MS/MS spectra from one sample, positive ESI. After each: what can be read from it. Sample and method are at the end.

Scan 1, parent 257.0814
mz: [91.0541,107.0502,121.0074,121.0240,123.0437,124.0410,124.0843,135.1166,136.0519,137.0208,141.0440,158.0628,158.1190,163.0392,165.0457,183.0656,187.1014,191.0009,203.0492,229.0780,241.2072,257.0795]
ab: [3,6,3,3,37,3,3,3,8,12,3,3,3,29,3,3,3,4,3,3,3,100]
ann: ["C7H7+","C7H7O+",null,null,"C7H7O2+",null,null,null,"C8H8O2+•",null,null,null,null,"C9H7O3+",null,null,null,null,null,null,null,"C15H13O4+ precursor"]
Tentatively Dihydrodaidzein, O=C1c2ccc(O)cc2OCC1c1ccc(O)cc1 or a related isomer (C15H12O4, [M+H]+). (p = 0.58). RT 3.2 min.
Structure candidates for C15H12O4 [M+H]+, most likely first: Dihydrodaidzein, O=C1c2ccc(O)cc2OCC1c1ccc(O)cc1 (42%); Demethyl medicarpin, Oc1ccc2c(c1)OC1c3ccc(O)cc3OCC21 (4%); not listed (54%)

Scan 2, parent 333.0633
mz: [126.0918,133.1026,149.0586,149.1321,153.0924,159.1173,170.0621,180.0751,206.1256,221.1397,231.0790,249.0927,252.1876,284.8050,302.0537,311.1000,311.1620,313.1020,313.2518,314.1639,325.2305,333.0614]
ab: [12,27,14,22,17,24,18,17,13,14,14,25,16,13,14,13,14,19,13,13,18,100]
The ion is C12H14N4NaO4S+. This ion alone may not settle the call. RT 3.3 min.

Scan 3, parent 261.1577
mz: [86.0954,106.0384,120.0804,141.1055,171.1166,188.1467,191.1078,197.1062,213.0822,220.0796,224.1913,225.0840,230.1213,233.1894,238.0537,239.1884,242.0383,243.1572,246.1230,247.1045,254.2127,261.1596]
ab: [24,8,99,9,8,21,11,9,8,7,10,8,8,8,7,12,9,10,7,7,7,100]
Small ions: 171.1166 C13H15+, 120.0804 C8H10N+. Often a marker: 120.0804 (phenylalanine immonium); isomers are possible. Formula: undetermined. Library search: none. RT 3.3 min.

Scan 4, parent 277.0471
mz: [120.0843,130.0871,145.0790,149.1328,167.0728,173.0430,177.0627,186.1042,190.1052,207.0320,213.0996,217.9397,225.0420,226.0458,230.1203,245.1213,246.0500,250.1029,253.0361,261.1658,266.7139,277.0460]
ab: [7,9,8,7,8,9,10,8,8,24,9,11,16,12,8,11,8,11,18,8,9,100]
The ion is C15H10NaO4+. This ion alone may not settle the call. RT 3.3 min.

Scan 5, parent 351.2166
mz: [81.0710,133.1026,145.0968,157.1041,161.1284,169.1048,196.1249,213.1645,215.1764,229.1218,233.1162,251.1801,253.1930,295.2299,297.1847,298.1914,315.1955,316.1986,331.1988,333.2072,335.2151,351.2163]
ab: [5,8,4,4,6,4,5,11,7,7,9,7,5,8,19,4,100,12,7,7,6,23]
ann: [null,null,null,null,null,null,null,"C16H21+",null,null,null,"C19H23+",null,null,"C20H25O2+",null,"C20H27O3+",null,null,"C20H29O4+",null,"C20H31O5+ precursor"]
Ion C20H31O5+, likely [M+H]+ of C20H30O5; structure open. A better scan would help confirm this. (p = 0.72). RT 3.3 min.

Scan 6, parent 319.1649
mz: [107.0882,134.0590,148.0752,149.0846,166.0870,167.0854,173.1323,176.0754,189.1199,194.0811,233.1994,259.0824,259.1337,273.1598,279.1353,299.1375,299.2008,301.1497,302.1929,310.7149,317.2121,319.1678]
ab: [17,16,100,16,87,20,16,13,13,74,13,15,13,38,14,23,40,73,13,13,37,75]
Mass differences fit CH2O2 to 273.1598. Small ions: 173.1323 C13H17+. Formula: undetermined. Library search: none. RT 3.3 min.

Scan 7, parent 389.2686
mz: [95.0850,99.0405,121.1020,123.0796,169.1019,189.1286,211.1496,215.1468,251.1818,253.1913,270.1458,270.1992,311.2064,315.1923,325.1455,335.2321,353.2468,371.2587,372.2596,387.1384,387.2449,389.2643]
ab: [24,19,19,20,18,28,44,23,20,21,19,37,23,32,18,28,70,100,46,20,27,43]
Ion C24H37O4+, likely [M+H]+ of C24H36O4; structure open. RT 3.3 min.

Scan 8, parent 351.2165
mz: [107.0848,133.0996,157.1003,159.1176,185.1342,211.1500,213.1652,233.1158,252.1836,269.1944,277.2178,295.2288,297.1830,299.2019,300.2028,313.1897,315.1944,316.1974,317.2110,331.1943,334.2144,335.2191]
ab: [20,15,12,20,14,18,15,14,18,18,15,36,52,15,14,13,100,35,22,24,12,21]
Ion C20H31O5+, likely [M+H]+ of C20H30O5; structure open. RT 3.4 min.

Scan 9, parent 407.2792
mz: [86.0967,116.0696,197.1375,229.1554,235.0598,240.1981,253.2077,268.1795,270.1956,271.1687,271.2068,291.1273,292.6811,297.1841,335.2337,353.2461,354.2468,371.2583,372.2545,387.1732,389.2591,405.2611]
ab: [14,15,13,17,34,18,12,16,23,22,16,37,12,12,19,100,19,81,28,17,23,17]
Mass differences fit 2 H2O to 371.2583. Small ions: 86.0967 C5H12N+. Formula: undetermined. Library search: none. RT 3.4 min.

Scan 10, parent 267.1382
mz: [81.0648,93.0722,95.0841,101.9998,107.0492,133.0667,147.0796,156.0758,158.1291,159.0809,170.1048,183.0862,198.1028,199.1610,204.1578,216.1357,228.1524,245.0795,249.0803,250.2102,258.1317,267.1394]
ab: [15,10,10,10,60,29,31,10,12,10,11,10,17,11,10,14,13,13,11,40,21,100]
The ion is C18H19O2+. A better scan would help confirm this. Some main peaks are unassigned, so the spectrum may be mixed. RT 3.4 min.

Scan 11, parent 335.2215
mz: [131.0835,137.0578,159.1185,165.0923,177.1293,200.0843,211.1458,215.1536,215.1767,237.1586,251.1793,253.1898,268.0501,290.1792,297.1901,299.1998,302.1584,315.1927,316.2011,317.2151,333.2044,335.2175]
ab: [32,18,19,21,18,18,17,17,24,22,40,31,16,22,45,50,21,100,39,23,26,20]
The ion is C20H31O4+. Some main peaks are unassigned, so the spectrum may be mixed. RT 3.4 min.

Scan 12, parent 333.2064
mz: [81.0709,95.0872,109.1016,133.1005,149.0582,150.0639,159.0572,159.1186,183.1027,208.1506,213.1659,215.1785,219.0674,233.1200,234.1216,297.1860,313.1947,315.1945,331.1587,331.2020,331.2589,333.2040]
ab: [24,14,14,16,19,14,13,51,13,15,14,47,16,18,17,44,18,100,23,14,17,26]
The ion is C20H29O4+. Some main peaks are unassigned, so the spectrum may be mixed. RT 3.4 min.

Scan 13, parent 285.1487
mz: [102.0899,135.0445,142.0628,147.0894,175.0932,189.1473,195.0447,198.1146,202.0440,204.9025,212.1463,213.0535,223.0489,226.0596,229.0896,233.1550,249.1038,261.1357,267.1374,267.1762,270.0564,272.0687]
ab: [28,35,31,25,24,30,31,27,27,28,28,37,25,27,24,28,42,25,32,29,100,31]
The ion is C18H21O3+. A better scan would help confirm this. RT 3.4 min.

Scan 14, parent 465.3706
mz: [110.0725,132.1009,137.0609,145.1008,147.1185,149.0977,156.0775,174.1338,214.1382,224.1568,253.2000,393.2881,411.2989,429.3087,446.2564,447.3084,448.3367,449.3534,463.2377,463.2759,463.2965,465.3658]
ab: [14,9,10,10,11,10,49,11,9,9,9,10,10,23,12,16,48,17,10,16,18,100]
Small ions: 145.1008 C11H13+. Formula: undetermined. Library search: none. RT 3.4 min.

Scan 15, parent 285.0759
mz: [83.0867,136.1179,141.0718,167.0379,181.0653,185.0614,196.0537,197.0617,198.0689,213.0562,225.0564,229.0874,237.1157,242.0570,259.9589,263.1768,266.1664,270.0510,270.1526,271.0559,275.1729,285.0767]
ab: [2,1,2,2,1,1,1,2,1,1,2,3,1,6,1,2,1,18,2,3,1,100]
The ion is C16H13O5+. RT 3.4 min.

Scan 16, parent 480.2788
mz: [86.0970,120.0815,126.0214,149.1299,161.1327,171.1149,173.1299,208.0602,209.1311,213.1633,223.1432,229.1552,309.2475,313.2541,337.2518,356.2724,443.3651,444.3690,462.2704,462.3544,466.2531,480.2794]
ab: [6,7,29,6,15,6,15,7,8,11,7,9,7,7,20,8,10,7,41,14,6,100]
The ion is C26H42NO5S+. A better scan would help confirm this. RT 3.4 min.

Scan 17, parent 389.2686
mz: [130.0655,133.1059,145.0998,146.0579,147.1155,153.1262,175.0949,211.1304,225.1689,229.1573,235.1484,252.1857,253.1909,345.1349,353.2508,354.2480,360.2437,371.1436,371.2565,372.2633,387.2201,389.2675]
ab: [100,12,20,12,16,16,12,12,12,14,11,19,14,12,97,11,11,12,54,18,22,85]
Best ion formula, uncertain: C24H37O4+. RT 3.4 min.

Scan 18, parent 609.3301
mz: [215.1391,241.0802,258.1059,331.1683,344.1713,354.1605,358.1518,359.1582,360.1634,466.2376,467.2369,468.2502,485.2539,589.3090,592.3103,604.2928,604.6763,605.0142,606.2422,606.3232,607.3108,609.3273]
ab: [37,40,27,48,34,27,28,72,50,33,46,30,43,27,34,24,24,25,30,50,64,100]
The ion is C33H45N4O7+. A better scan would help confirm this. RT 3.4 min.

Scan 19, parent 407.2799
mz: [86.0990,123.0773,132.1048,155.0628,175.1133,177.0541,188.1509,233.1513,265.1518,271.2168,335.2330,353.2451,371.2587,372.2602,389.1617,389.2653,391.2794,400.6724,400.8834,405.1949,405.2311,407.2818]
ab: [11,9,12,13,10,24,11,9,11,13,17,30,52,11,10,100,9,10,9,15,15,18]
The ion is C24H39O5+. A better scan would help confirm this. RT 3.5 min.

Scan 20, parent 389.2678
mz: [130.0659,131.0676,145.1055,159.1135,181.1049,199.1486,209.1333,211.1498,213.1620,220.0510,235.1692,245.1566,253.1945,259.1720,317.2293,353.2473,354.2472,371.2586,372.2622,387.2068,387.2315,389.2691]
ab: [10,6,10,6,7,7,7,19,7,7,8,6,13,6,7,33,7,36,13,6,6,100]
The ion is C24H37O4+. RT 3.5 min.

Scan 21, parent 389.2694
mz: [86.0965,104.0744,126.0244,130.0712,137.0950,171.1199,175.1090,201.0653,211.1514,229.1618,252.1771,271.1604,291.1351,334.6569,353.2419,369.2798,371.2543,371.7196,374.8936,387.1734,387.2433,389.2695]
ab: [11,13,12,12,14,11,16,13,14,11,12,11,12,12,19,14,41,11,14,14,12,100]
Small ions: 86.0965 C5H12N+. Often a marker: 86.0965 (leucine or isoleucine immonium); isomers are possible. Formula: undetermined. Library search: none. RT 3.5 min.

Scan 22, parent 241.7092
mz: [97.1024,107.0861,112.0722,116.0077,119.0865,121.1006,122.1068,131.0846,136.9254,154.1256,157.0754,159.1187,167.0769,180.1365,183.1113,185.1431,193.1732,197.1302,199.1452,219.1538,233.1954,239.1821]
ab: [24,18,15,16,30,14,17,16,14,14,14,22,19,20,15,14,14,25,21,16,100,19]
Formula: undetermined. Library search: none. RT 3.5 min.

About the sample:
Source: Mus musculus
Mass spectrometer: maXis
Sample metadata: treatment: poly I:C, no Streptococcus; material: cecum
Data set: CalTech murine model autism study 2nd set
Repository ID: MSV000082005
